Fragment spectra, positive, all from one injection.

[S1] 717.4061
91.042 6
135.116 6 C10H15+
145.050 20 C6H9O4+
163.059 37 C6H11O5+
325.117 14
357.279 100 C24H37O2+
358.282 32
359.296 8 C24H39O2+
375.292 26 C24H39O3+
376.298 10
393.311 8
497.314 6 C27H45O8+
537.326 7 C26H49O11+
555.344 7
Call: Ion C36H61O14+, likely [M+H]+ of C36H60O14; structure open. Likely class: Steroids and steroid derivatives. tR 261 s.

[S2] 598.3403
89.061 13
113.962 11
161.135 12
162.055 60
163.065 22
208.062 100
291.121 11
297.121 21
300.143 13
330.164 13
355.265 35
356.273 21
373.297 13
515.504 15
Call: By mass alone: 89.061 C4H9O2+. Formula candidates: C31H52NO8S+ (score 0.13, explains 80%). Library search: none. tR 306 s.

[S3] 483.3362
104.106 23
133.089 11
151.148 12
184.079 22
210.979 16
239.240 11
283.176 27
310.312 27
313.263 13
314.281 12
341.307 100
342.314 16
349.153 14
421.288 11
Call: By mass alone: 151.148 C11H19+, 104.106 C5H14NO+. Formula: undetermined. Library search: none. tR 401 s.

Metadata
Organism: Homo sapiens
Acquired on: impact
Preparation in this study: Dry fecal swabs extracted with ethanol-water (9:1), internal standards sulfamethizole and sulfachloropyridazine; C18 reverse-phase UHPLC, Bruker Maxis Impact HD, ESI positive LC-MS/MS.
Sample metadata: material: feces; time: day 6; clinical group: healthy; method: C18 reverse phase, ESI positive, Maxis Impact HD; extract: ethanol-water (9:1)
Study: Malawi Legume Study
